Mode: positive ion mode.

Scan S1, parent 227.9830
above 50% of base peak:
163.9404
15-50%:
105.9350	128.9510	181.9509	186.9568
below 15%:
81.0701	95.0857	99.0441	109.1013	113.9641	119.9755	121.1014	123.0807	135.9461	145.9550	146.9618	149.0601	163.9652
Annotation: Likely inorganic or metal-containing ion. This scan alone may not settle the call. It comes off at 529 s.

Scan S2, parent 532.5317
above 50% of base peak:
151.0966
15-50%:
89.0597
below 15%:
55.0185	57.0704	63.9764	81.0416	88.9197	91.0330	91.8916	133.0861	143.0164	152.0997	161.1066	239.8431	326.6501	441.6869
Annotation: Small ions: 133.0861 C6H13O3+, 89.0597 C4H9O2+. It comes off at 447 s.

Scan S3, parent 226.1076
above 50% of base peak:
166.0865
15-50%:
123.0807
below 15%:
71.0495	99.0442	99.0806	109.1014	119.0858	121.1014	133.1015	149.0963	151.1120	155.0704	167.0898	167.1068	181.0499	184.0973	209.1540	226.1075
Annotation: Likely formula C11H15NO4 ([M+H]+, ion C11H16NO4+). It comes off at 166 s.
Annotated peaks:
226.1075 precursor
184.0973 C9H14NO3+
181.0499 C9H9O4+
167.1068 C10H15O2+
166.0865 C9H12NO2+
155.0704 C8H11O3+
151.1120 C10H15O+
149.0963 C10H13O+
133.1015 C10H13+
123.0807 C8H11O+
121.1014 C9H13+
119.0858 C9H11+
109.1014 C8H13+
99.0806 C6H11O+
99.0442 C5H7O2+
71.0495 C4H7O+

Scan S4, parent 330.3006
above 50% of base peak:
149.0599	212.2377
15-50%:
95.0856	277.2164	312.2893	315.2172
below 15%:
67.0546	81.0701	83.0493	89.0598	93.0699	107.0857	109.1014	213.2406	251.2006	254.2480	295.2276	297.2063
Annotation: Likely formula C19H39NO3 ([M+H]+, ion C19H40NO3+). It comes off at 275 s.
Annotated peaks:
312.2893 C19H38NO2+
254.2480 C16H32NO+
212.2377 C14H30N+
109.1014 C8H13+
107.0857 C8H11+
95.0856 C7H11+
93.0699 C7H9+
83.0493 C5H7O+
81.0701 C6H9+
67.0546 C5H7+

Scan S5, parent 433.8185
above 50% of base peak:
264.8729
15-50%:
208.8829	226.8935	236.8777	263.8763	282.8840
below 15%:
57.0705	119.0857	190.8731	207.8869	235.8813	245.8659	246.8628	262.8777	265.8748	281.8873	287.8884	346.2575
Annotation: Likely inorganic or metal-containing ion. It comes off at 503 s.

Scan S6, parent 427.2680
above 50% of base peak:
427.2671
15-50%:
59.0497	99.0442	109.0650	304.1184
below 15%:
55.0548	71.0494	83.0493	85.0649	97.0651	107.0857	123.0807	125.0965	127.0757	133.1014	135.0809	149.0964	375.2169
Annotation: Tentatively the lipid MG 18:1;O3 (C21H40O7, [M+Na]+). This ion alone may not settle the call. It comes off at 225 s.
Annotated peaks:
427.2671 precursor
149.0964 C10H13O+
135.0809 C9H11O+
133.1014 C10H13+
127.0757 C7H11O2+
125.0965 C8H13O+
123.0807 C8H11O+
109.0650 C7H9O+
107.0857 C8H11+
99.0442 C5H7O2+
97.0651 C6H9O+
85.0649 C5H9O+
83.0493 C5H7O+
71.0494 C4H7O+
59.0497 C3H7O+
55.0548 C4H7+

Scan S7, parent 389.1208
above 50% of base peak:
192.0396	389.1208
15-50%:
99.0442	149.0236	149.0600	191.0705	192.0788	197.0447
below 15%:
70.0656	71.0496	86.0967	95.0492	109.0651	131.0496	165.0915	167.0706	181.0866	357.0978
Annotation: Small ions: 165.0915 C10H13O2+, 109.0651 C7H9O+, 99.0442 C5H7O2+, 95.0492 C6H7O+, 86.0967 C5H12N+, 71.0496 C4H7O+, 70.0656 C4H8N+. It comes off at 167 s.

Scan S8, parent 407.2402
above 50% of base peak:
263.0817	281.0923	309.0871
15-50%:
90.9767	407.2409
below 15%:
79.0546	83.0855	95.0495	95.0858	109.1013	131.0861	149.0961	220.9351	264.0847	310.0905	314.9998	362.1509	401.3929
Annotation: Small ions: 149.0961 C10H13O+, 131.0861 C10H11+, 109.1013 C8H13+, 95.0858 C7H11+, 95.0495 C6H7O+, 83.0855 C6H11+, 79.0546 C6H7+. It comes off at 255 s.

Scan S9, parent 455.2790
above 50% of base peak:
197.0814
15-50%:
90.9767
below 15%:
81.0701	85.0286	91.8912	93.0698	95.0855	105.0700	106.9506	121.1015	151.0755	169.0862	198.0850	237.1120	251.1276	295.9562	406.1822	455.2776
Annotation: Ranked ion formulas (unconfirmed): C28H39O5+, score 0.44. Small ions: 121.1015 C9H13+, 105.0700 C8H9+, 95.0855 C7H11+, 93.0698 C7H9+, 85.0286 C4H5O2+, 81.0701 C6H9+. It comes off at 394 s.

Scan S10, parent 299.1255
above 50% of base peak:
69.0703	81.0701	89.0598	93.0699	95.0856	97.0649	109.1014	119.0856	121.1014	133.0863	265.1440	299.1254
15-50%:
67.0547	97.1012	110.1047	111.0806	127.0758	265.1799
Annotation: Best ion formula, uncertain: C16H20NaO4+. This ion alone may not settle the call. It comes off at 261 s.
Annotated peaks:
299.1254 precursor
127.0758 C7H11O2+
121.1014 C9H13+
119.0856 C9H11+
111.0806 C7H11O+
109.1014 C8H13+
97.1012 C7H13+
97.0649 C6H9O+
95.0856 C7H11+
93.0699 C7H9+
81.0701 C6H9+
69.0703 C5H9+
67.0547 C5H7+

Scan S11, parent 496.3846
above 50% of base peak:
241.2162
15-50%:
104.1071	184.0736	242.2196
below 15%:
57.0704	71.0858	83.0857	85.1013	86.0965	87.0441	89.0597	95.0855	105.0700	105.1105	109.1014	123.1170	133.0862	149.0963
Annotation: Small ions: 109.1014 C8H13+, 104.1071 C5H14NO+, 89.0597 C4H9O2+, 86.0965 C5H12N+, 85.1013 C6H13+, 71.0858 C5H11+, 57.0704 C4H9+. It comes off at 345 s.

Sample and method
Organism: Homo sapiens
Acquired on: Q Exactive
Study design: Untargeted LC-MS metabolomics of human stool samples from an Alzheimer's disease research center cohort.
Material: stool
Study: U19 Stanford ADRC Samples
MassIVE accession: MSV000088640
